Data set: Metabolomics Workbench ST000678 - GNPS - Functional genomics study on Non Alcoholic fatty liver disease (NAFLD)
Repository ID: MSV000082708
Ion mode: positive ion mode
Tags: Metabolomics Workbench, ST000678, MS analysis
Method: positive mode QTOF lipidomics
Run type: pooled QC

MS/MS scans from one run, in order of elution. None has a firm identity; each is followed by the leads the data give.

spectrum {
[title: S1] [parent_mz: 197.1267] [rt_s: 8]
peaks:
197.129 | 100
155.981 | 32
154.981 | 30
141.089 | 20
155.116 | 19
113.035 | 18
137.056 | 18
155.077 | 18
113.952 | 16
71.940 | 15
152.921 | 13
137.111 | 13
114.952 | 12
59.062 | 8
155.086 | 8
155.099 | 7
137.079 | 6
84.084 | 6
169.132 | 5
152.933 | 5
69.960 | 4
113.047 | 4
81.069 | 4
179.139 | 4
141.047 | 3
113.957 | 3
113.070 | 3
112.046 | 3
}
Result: Neutral losses: CO to 169.132, C2H2O to 155.116. Fragments with one fitting formula: 113.070 C5H9N2O+, 81.069 C6H9+.

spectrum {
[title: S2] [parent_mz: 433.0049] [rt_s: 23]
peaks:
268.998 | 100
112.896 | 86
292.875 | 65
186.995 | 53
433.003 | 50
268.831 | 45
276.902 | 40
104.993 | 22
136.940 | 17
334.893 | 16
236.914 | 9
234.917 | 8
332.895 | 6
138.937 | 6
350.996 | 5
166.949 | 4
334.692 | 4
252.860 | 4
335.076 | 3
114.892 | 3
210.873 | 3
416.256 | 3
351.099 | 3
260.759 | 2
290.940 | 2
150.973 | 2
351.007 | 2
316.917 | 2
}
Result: Likely inorganic or metal-containing ion.

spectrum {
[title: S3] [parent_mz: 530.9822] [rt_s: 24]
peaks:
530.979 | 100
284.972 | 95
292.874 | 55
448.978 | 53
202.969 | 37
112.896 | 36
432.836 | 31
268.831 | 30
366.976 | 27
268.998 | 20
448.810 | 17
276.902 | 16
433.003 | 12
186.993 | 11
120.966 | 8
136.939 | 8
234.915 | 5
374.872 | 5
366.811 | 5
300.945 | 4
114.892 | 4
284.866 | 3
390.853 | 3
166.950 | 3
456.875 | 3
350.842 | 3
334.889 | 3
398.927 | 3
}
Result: Likely inorganic or metal-containing ion.

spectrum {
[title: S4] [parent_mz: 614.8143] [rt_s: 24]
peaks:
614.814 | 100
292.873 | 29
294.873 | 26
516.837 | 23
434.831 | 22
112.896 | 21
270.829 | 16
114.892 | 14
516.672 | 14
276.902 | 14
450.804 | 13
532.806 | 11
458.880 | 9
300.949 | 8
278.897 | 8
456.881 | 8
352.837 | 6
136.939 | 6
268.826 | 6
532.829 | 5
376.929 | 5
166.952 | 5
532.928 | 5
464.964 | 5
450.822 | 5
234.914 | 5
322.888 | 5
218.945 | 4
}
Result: Likely inorganic or metal-containing ion.

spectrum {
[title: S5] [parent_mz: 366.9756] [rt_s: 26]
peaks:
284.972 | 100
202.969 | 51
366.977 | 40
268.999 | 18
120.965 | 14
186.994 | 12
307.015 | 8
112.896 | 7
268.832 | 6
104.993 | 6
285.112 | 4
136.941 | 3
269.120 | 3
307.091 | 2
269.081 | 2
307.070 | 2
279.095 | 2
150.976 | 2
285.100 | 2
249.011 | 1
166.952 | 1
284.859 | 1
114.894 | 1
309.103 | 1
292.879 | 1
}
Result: Likely inorganic or metal-containing ion.

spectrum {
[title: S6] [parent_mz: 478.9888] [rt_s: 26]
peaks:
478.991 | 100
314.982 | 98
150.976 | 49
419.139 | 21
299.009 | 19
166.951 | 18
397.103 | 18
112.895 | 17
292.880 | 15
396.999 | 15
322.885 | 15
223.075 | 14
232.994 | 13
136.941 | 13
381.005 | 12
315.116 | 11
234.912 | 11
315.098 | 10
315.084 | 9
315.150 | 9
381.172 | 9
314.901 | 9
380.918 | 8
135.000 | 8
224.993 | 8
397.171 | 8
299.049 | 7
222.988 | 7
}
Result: Best ion formula, uncertain: C17H15BrClFN4NaO3+.

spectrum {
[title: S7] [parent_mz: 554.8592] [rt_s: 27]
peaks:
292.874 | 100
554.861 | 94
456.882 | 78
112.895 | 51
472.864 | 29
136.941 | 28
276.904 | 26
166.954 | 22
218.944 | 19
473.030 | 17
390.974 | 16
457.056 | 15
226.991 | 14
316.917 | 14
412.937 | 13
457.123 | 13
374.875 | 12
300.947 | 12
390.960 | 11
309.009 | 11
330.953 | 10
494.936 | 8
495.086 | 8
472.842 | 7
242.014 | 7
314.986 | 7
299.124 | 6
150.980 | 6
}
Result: Likely inorganic or metal-containing ion.

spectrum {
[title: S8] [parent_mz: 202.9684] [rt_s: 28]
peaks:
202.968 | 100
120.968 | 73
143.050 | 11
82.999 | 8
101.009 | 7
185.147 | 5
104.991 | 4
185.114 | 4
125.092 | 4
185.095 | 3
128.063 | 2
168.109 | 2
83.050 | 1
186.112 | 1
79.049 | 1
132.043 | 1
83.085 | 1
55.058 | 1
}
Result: Probably not a sample metabolite as such: salt cluster ion, C4H6O4Na2K+.
